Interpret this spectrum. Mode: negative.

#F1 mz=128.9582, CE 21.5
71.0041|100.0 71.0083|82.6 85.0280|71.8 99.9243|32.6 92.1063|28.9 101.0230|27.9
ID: Likely inorganic or metal-containing ion. This scan alone may not settle the call. The spectrum may be mixed. Elutes at 1633 s.

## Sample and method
Source: Solanum lycopersicum
Instrument: Thermo Q Exactive Plus Orbitrap
Run details: extract: isopropanol/chloroform/methanol lipid extraction; material: roots; method: C30 reversed phase, negative mode; strain: Moneymaker; treatment: control (no waterlogging); chromatography: Reversed phase; Thermo Accucore C30 (150 x 2.1mm,2.6um)
Project: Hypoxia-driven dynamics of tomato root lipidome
